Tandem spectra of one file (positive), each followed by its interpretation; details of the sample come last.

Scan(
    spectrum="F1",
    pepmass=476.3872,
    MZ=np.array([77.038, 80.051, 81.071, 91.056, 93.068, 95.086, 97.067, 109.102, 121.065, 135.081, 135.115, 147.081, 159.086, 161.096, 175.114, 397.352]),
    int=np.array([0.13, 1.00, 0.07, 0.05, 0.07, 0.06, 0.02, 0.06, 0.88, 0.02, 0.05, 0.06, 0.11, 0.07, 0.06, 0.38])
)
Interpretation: Fragments with one fitting formula: 109.102 C8H13+, 81.071 C6H9+, 80.051 C5H6N+. No confident formula. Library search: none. Retention 10.2 min.

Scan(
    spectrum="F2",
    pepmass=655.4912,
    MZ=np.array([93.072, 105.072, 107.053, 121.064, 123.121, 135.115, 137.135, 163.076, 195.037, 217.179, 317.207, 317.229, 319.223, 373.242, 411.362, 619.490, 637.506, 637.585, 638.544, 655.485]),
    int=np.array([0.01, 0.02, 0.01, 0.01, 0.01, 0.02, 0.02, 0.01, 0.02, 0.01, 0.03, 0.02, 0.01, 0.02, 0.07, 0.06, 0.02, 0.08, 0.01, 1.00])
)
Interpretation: Composition C39H68NaO6+; not identified further. Another ion of the same compound would help confirm this. Retention 10.2 min.

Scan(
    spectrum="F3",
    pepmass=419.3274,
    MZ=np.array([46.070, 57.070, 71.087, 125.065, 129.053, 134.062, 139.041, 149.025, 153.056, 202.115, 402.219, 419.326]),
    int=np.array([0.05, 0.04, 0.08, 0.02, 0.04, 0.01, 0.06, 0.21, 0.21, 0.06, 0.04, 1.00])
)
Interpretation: Tentative composition C28H44NaO+. Another ion of the same compound would help confirm this. Retention 10.2 min.

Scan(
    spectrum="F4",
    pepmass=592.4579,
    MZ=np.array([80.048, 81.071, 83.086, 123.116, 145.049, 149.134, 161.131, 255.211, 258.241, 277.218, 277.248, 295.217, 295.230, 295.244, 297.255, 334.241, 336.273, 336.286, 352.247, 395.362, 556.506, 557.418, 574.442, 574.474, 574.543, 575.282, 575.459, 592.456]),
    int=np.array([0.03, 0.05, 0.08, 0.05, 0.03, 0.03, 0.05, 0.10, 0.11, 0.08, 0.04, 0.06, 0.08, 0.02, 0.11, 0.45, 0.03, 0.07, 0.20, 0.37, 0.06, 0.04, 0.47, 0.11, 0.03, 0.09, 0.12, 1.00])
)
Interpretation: Composition C35H62NO6+; not identified further. Likely class: Steroids and steroid derivatives. This scan alone may not settle the call. Retention 10.1 min.

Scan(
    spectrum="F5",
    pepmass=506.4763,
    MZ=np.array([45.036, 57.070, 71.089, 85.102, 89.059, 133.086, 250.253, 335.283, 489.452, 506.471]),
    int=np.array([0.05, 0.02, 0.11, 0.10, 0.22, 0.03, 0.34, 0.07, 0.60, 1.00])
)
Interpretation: Precursor loses NH3 to 489.452. Fragments with one fitting formula: 89.059 C4H9O2+, 85.102 C6H13+. No confident formula. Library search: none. Retention 10.2 min.

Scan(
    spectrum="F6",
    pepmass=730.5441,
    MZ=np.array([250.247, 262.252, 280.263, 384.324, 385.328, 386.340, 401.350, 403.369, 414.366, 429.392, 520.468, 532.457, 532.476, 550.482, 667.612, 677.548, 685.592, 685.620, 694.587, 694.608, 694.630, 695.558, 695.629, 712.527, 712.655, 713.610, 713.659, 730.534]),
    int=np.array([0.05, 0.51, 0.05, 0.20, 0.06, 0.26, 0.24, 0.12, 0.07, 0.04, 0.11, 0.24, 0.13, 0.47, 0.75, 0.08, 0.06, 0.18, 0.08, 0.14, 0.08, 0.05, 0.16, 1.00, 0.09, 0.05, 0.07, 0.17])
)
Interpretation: Precursor loses C6H12O6 to 550.482. Tentatively the lipid PC 32:2 (C40H76NO8P, [M+H]+). This scan alone may not settle the call. Retention 10.2 min.

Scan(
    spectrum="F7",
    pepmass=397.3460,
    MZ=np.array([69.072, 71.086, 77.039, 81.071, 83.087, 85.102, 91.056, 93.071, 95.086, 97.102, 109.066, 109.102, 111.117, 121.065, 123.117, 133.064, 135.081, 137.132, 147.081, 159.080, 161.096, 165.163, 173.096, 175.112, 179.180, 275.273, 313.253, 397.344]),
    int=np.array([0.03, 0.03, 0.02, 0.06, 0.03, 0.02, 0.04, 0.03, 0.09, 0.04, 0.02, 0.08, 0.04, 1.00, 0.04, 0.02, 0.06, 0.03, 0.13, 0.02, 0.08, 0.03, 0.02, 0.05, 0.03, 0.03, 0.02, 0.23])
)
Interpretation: Ion C28H45O+, likely [M+H]+ of C28H44O; structure open. Retention 10.2 min.
Candidates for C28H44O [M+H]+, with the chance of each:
- 0.10 CC(C)C(C)CCC(C)C1CCC2C3CCC4=CC(=O)C=CC4(C)C3CCC12C (in silico)
- 0.06 CCC(CCC(C)C1CCC2C1CCC1C2CCC2=CC(=O)C=CC21C)C(C)C
- 0.84 none of these

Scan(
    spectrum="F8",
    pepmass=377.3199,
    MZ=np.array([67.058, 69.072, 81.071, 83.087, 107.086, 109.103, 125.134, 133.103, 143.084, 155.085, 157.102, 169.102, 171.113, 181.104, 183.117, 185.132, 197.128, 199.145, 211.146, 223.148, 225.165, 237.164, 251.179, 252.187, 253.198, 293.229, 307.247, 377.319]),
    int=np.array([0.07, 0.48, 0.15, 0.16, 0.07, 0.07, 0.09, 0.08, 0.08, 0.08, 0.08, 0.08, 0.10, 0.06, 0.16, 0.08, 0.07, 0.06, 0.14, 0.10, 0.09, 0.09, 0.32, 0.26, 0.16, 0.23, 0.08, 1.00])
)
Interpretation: Tentative composition C28H41+. Retention 10.2 min.

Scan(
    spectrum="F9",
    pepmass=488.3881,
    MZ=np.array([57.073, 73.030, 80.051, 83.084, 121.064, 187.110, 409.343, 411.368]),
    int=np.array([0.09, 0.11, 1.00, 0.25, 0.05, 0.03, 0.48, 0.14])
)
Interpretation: Tentative composition C34H50NO+. This scan alone may not settle the call. Much of the strong signal is not assigned to this ion. Retention 10.2 min.

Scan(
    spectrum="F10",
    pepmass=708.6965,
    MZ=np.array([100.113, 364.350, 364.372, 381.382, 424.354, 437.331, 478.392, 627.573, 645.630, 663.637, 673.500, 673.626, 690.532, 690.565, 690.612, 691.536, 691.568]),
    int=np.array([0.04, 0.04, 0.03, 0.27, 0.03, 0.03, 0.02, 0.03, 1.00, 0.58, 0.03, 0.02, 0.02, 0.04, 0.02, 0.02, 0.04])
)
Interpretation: Precursor loses C2H7N to 663.637. Formula candidates: C49H90NO+ (44% of fragment height). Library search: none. Retention 10.1 min.

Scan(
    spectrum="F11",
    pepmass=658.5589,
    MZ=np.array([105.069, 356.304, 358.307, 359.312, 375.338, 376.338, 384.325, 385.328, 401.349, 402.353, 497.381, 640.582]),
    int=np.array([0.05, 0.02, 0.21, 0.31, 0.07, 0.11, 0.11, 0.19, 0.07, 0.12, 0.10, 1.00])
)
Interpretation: Tentative composition C40H77KNO3+. Another ion of the same compound would help confirm this. Much of the strong signal is not assigned to this ion. Retention 10.1 min.

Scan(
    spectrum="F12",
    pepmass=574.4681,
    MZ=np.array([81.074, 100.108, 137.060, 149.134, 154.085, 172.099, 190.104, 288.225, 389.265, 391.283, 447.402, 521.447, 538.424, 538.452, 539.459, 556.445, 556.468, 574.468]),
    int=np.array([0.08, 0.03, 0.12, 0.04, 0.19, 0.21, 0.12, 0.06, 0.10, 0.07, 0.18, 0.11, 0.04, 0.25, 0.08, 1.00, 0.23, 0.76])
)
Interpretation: Precursor loses 2 H2O to 538.452. Tentative composition C32H64NO7+. This scan alone may not settle the call. Retention 10.1 min.

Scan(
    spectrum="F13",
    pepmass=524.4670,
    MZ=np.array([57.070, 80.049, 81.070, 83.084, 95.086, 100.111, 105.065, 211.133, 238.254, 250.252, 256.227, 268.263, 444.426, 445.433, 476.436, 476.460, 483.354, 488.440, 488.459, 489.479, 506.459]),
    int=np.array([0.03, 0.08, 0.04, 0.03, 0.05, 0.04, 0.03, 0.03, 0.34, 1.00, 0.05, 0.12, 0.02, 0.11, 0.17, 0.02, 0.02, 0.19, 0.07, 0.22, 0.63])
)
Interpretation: Precursor loses H2O to 506.459. Tentatively the lipid Cer 32:2;O3 (C32H61NO4, [M+H]+). Retention 10.2 min.

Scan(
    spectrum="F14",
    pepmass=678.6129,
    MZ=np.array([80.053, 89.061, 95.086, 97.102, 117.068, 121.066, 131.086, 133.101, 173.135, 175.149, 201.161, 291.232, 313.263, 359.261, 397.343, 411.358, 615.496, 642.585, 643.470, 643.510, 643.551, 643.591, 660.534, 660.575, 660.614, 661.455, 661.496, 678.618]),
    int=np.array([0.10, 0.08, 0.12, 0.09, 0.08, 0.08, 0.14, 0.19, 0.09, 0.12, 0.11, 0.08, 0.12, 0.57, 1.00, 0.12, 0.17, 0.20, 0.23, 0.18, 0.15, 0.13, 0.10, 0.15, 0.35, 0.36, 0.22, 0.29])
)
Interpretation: Fragments with one fitting formula: 97.102 C7H13+, 95.086 C7H11+, 89.061 C4H9O2+. No confident formula. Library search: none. Retention 10.1 min.

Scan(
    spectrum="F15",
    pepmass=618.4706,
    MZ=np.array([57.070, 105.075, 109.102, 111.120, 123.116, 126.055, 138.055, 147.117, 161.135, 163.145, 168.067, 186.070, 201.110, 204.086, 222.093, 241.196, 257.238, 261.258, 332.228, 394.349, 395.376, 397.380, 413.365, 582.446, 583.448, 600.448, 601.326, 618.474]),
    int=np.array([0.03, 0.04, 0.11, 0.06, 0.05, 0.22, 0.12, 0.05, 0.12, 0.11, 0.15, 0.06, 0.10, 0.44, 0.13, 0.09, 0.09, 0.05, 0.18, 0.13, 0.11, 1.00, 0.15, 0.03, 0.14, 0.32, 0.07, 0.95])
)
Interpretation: Tentative composition C37H64NO6+. Retention 10.1 min.

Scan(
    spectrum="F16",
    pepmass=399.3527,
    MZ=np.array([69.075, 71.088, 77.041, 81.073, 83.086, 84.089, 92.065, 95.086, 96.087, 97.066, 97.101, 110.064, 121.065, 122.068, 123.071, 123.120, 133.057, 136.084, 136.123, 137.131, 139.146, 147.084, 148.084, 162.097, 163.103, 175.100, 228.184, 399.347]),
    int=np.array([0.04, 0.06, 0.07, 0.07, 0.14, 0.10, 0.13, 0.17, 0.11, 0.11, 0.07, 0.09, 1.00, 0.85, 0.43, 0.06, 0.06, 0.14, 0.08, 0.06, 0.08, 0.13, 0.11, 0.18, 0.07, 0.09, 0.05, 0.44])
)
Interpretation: Tentative composition C28H45O+. What was isolated is the M+2 isotope of that ion. Retention 10.2 min.

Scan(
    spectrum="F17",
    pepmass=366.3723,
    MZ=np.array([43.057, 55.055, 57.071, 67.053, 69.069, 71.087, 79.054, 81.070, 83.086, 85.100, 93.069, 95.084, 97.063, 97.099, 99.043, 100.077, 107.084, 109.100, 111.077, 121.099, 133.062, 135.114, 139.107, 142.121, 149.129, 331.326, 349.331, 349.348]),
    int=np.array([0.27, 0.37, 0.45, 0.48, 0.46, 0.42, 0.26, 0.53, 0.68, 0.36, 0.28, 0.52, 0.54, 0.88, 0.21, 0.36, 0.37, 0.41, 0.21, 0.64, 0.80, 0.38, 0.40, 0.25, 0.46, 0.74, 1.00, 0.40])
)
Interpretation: Precursor loses NH3 to 349.348. Fragments with one fitting formula: 83.086 C6H11+, 81.070 C6H9+, 69.069 C5H9+. No confident formula. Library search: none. Retention 10.2 min.

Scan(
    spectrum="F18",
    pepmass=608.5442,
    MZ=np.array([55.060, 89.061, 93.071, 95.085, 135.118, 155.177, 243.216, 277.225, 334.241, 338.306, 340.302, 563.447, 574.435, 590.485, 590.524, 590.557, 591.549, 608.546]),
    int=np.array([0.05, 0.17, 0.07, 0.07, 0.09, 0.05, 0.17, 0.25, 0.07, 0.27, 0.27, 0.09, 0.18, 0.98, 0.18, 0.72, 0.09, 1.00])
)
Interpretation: Fragments with one fitting formula: 135.118 C10H15+, 93.071 C7H9+, 89.061 C4H9O2+. No confident formula. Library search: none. Retention 10.2 min.

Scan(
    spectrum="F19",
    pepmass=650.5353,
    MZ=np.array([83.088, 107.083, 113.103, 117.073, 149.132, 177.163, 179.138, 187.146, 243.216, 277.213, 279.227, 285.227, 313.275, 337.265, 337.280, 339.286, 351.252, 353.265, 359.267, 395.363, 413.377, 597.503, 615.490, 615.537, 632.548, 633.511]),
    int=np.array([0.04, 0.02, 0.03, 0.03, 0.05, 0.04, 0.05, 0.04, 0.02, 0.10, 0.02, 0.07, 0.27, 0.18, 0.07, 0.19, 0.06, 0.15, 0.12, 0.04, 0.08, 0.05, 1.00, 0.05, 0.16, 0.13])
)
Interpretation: Precursor loses NH3 to 633.511. Composition C39H72NO6+; not identified further. Retention 10.2 min.

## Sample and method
Source given for the study: unidentified soil organisms
Acquired on: TripleTOF 5600
Study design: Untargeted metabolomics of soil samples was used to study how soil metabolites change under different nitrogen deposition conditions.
Method: positive mode, TripleTOF 5600
Material: soil
Study: Nitrogen deposition soil samples
